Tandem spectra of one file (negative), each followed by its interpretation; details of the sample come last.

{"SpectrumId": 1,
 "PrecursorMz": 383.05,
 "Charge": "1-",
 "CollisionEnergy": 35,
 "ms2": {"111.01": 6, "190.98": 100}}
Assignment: Ion formula C12H15O14-; adduct and structure open. Another ion of the same compound would help confirm this. Retention time: 532 s.

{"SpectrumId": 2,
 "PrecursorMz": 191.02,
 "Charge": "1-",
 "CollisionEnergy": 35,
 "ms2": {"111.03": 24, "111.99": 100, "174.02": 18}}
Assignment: Best ion formula, uncertain: C6H7O7-. A better scan would help confirm this. Retention time: 533 s.

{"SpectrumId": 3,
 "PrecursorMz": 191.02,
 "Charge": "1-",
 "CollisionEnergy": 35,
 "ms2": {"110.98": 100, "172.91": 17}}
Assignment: Likely inorganic or metal-containing ion. Retention time: 533 s.

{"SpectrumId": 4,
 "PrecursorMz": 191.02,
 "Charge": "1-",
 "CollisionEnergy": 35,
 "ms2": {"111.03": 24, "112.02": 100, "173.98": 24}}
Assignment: Best ion formula, uncertain: C6H7O7-. A better scan would help confirm this. Retention time: 534 s.

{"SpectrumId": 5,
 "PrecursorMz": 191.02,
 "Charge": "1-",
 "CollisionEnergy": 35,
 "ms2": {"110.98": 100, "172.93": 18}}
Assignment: Likely inorganic or metal-containing ion. Retention time: 535 s.

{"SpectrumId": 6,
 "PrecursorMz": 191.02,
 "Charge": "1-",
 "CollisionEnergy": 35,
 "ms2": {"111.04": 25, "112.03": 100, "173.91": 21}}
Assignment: Best ion formula, uncertain: C6H7O7-. A better scan would help confirm this. Retention time: 536 s.

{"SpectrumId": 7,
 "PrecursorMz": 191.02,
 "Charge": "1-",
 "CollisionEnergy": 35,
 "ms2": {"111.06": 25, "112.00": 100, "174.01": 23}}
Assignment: Best ion formula, uncertain: C6H7O7-. A better scan would help confirm this. Retention time: 537 s.

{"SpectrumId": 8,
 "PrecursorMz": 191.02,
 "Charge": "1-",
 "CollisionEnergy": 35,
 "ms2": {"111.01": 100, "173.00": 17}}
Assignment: Best ion formula, uncertain: C6H7O7-. Retention time: 538 s.

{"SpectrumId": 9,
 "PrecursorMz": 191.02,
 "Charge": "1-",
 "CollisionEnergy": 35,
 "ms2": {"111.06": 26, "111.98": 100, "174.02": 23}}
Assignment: Best ion formula, uncertain: C6H7O7-. A better scan would help confirm this. Retention time: 539 s.

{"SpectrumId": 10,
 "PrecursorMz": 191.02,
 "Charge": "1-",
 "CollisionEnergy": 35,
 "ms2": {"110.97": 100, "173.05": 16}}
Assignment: Likely inorganic or metal-containing ion. Retention time: 540 s.

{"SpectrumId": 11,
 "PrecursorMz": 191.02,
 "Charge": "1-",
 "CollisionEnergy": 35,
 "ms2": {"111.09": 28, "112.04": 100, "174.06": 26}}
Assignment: Best ion formula, uncertain: C6H7O7-. A better scan would help confirm this. Retention time: 541 s.

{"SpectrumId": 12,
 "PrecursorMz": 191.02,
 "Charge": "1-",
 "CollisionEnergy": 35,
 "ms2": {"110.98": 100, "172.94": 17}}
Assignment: Likely inorganic or metal-containing ion. Retention time: 542 s.

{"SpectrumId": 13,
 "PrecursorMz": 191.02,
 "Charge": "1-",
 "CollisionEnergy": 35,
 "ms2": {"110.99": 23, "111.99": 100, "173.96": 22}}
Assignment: Best ion formula, uncertain: C6H7O7-. A better scan would help confirm this. Retention time: 542 s.

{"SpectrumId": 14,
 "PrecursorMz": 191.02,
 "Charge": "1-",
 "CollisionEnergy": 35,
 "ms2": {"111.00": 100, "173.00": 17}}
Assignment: Best ion formula, uncertain: C6H7O7-. A better scan would help confirm this. Retention time: 543 s.

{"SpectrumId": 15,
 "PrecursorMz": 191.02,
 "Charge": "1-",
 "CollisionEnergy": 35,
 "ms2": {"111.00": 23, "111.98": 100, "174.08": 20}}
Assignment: Best ion formula, uncertain: C6H7O7-. A better scan would help confirm this. Retention time: 544 s.

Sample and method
Listed for the study as a whole: Jatropha curcas, blank sample
Acquired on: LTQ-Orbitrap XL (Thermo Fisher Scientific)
Sample metadata: dev stage: stage 4; organism: Jatropha curcas; tissue: fruit; isolate: KDRI2022_SE15_JC0004
Study: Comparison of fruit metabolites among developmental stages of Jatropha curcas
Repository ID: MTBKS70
